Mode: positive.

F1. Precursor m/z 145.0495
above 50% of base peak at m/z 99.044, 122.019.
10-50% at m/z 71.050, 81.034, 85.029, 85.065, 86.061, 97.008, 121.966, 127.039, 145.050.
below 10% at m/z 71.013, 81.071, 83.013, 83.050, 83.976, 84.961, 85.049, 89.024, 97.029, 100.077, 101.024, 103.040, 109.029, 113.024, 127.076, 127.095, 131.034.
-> The ion is C6H9O4+. Observed at 404 s.
Peak formulas, by exact mass: 71.013: C3H3O2+ (C3H6O2 lost); 71.050: C4H7O+ (C2H2O3 lost); 81.034: C5H5O+ (CH2O2 + H2O lost); 83.013: C4H3O2+ (C2H6O2 lost); 85.029: C4H5O2+ (C2H4O2 lost); 97.029: C5H5O2+ (CH4O2 lost); 99.044: C5H7O2+ (CH2O2 lost); 127.039: C6H7O3+ (H2O lost); 145.050: C6H9O4+ precursor

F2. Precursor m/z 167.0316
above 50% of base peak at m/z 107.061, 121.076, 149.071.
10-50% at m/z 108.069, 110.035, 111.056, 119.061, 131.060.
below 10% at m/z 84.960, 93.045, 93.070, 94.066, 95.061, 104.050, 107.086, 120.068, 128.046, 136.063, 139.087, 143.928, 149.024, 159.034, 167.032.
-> Best ion formula, uncertain: C6H8NaO4+. Another ion of the same compound would help confirm this. Some main peaks are unassigned, so the spectrum may be mixed. Observed at 411 s.

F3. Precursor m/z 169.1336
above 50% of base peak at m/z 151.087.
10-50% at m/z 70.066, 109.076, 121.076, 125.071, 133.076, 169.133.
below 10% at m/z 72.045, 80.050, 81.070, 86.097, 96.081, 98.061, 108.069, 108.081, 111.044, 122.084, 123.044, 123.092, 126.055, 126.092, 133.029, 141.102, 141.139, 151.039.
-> Best ion formula, uncertain: C9H17N2O+. Observed at 413 s.

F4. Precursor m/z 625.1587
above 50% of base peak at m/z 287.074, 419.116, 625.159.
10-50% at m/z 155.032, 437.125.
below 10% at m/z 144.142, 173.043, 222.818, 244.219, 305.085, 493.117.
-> C22H34NaO19+; most likely C22H34O19 as [M+Na]+. No structure assigned. Likely class: Organooxygen compounds. Observed at 414 s.
Structure candidates for C22H34O19 [M+Na]+, most likely first: Ribocitrin, O=C(O)CCC(CC(=O)O)(OC1OC(CO)C(OC2OC(CO)C(O)C2OC2OC(CO)C(O)C2O)C1O)C(=O)O 0.46; O=C(O)CCC(CC(=O)O)(OC1OC(CO)C(OC2OC(CO)C(O)C2O)C1OC1OC(CO)C(O)C1O)C(=O)O 0.18; something else 0.36
Peak formulas, by exact mass: 155.032: C5H8NaO4+; 287.074: C10H16NaO8+; 305.085: C10H18NaO9+; 419.116: C15H24NaO12+; 625.159: C22H34NaO19+ precursor

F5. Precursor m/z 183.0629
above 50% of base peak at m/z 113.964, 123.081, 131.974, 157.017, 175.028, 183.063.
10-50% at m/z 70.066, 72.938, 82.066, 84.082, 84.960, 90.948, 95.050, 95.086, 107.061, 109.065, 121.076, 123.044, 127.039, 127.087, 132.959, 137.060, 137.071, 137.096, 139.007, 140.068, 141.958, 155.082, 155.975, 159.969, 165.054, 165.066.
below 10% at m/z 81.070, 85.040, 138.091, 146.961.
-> By mass alone: 137.071 C7H9N2O+, 127.039 C6H7O3+, 107.061 C6H7N2+, 81.070 C6H9+. No formula scored well. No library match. Observed at 415 s.

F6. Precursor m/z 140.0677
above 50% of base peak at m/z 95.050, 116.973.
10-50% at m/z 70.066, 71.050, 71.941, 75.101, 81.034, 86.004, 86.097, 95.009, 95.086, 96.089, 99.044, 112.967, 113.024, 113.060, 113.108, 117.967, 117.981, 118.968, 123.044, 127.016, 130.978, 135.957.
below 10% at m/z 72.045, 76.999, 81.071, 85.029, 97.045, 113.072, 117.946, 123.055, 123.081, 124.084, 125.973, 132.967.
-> Precursor loses C2H7N to 95.009. By mass alone: 95.086 C7H11+. No formula scored well. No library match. Observed at 420 s.

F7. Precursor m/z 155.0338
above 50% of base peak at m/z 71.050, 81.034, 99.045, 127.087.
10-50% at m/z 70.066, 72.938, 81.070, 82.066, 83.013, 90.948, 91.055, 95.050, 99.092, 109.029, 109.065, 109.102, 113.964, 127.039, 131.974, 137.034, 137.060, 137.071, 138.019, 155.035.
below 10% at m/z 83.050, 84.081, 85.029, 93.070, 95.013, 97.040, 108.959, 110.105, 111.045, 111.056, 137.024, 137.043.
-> Precursor loses CO to 127.039, CH2O2 to 109.029, C2H2O3 to 81.034. By mass alone: 127.039 C6H7O3+, 111.045 C6H7O2+, 109.029 C6H5O2+, 99.045 C5H7O2+, 95.050 C6H7O+, 95.013 C5H3O2+, 85.029 C4H5O2+, 81.034 C5H5O+. No formula scored well. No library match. Observed at 421 s.

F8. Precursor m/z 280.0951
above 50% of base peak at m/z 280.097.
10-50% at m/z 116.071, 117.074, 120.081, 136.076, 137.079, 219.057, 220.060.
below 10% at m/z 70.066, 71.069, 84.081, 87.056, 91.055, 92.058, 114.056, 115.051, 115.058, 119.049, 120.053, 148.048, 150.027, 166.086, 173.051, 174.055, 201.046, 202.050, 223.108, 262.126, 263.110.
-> By mass alone: 136.076 C8H10NO+, 120.081 C8H10N+, 116.071 C5H10NO2+, 91.055 C7H7+. No formula scored well. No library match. Observed at 423 s.

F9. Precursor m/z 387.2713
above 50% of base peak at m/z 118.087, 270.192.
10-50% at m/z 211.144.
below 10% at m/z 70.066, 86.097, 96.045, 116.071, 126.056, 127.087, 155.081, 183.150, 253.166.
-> Best ion formula, uncertain: C17H35N6O4+. Observed at 424 s.
Peak formulas, by exact mass: 96.045: C5H6NO+; 118.087: C5H12NO2+; 183.150: C10H19N2O+; 211.144: C11H19N2O2+ (C6H16N4O2 lost); 253.166: C12H21N4O2+ (C5H14N2O2 lost); 270.192: C12H24N5O2+ (C5H11NO2 lost)

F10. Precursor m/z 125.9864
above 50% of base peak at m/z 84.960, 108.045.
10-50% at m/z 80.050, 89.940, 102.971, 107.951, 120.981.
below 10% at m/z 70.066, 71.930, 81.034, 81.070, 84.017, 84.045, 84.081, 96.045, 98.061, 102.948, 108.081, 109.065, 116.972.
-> Probably not a sample metabolite as such: calcium adduct ion, CaC3H4NO2+. Observed at 424 s.

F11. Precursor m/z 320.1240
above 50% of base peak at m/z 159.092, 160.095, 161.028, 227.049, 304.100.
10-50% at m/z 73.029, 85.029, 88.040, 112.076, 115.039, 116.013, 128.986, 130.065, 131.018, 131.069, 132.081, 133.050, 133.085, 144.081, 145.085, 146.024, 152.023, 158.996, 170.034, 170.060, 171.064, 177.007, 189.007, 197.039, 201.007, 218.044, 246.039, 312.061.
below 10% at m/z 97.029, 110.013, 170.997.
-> The ion is C15H18N3O5+. Observed at 429 s.

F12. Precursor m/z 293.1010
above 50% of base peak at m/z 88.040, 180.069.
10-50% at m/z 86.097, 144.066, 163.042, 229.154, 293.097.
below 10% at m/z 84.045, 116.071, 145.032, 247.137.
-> By mass alone: 144.066 C6H10NO3+, 116.071 C5H10NO2+, 88.040 C3H6NO2+, 86.097 C5H12N+. Formula candidates: C9H18N4O5P+, score 0.13. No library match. Observed at 432 s.

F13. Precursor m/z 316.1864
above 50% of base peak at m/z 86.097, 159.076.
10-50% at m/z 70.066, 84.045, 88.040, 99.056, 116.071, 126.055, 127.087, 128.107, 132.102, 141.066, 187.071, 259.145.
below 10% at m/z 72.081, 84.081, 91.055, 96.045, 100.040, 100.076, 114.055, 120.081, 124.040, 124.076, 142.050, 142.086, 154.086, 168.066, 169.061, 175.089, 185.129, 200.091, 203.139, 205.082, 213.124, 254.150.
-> C14H26N3O5+; most likely C14H25N3O5 as [M+H]+. No structure assigned. Observed at 433 s.
Peak formulas, by exact mass: 70.066: C4H8N+; 72.081: C4H10N+; 84.045: C4H6NO+; 84.081: C5H10N+; 86.097: C5H12N+; 88.040: C3H6NO2+; 91.055: C7H7+; 96.045: C5H6NO+; 99.056: C4H7N2O+; 100.040: C4H6NO2+; 100.076: C5H10NO+; 114.055: C5H8NO2+; 116.071: C5H10NO2+; 120.081: C8H10N+ (C6H16N2O5 lost); 124.040: C6H6NO2+ (C8H20N2O3 lost); 124.076: C7H10NO+ (C7H16N2O4 lost); 126.055: C6H8NO2+ (C8H18N2O3 lost); 127.087: C6H11N2O+ (C8H15NO4 lost); 128.107: C7H14NO+ (C7H12N2O4 lost); 132.102: C6H14NO2+ (C8H12N2O3 lost); 141.066: C6H9N2O2+ (C8H17NO3 lost); 142.050: C6H8NO3+ (C8H18N2O2 lost); 142.086: C7H12NO2+ (C7H14N2O3 lost); 154.086: C8H12NO2+ (C6H14N2O3 lost); 159.076: C6H11N2O3+ (C8H15NO2 lost); 168.066: C8H10NO3+ (C6H16N2O2 lost); 169.061: C7H9N2O3+ (C7H17NO2 lost); 185.129: C9H17N2O2+ (C5H9NO3 lost); 187.071: C7H11N2O4+ (C7H15NO lost); 200.091: C9H14NO4+ (C5H12N2O lost); 203.139: C9H19N2O3+ (C5H7NO2 lost); 205.082: C7H13N2O5+ (C7H13N lost); 213.124: C10H17N2O3+ (C4H9NO2 lost); 254.150: C12H20N3O3+ (C2H6O2 lost)

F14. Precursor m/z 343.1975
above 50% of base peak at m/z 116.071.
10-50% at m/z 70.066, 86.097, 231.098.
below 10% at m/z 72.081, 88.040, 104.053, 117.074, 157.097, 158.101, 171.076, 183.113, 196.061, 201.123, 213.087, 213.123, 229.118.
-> Tentatively Leu-Asn-Pro, CC(C)CC(N)C(=O)NC(CC(N)=O)C(=O)N1CCCC1C(=O)O or a related isomer (C15H26N4O5, [M+H]+). Observed at 433 s.
Structure candidates for C15H26N4O5 [M+H]+, most likely first: Leu-Asn-Pro, CC(C)CC(N)C(=O)NC(CC(N)=O)C(=O)N1CCCC1C(=O)O 0.11; Ile-Asn-Pro, CCC(C)C(N)C(=O)NC(CC(N)=O)C(=O)N1CCCC1C(=O)O 0.06; something else 0.83
Peak formulas, by exact mass: 70.066: C4H8N+; 86.097: C5H12N+; 116.071: C5H10NO2+; 183.113: C9H15N2O2+ (C6H12N2O3 lost); 196.061: C9H10NO4+ (C6H17N3O lost); 201.123: C9H17N2O3+ (C6H10N2O2 lost); 229.118: C10H17N2O4+ (C5H10N2O lost); 231.098: C9H15N2O5+ (C6H12N2 lost)

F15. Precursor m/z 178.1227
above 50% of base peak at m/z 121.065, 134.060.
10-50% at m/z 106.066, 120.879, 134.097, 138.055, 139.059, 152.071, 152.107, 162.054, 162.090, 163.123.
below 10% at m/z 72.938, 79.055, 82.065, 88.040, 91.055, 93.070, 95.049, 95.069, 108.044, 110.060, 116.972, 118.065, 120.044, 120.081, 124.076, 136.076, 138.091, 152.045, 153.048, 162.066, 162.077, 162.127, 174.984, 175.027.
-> Best ion formula, uncertain: C11H16NO+. Observed at 434 s.
Peak formulas, by exact mass: 91.055: C7H7+ (C4H9NO lost); 93.070: C7H9+ (C4H7NO lost); 106.066: C7H8N+ (C4H8O lost); 108.044: C6H6NO+ (C5H10 lost); 118.065: C8H8N+ (C3H8O lost); 121.065: C8H9O+ (C3H7N lost); 134.060: C8H8NO+ (C3H8 lost); 134.097: C9H12N+ (C2H4O lost); 138.091: C8H12NO+ (C3H4 lost); 152.107: C9H14NO+ (C2H2 lost)

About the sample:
Source: Streptomyces sp. 11-1-2
MS platform: Q Exactive
Preparation in this study: Agar plate cultures extracted with ethyl acetate, dried, redissolved in methanol; Vanquish UHPLC, C18 column, water/acetonitrile with formic acid gradient, Q Exactive Orbitrap, mixed polarity mode.
Study design: Streptomyces sp. 11-1-2, a potato scab pathogen, was cultured on two nutrient-rich agar media to profile its specialized metabolites, including the phytotoxins nigericin and geldanamycin. Extracts from strain cultures were compared with medium-only controls.
Time: 14 days
Genotype: wild type
Material: agar culture ethyl acetate extract
Medium: yeast extract-malt extract-starch agar
Strain: 11-1-2
Data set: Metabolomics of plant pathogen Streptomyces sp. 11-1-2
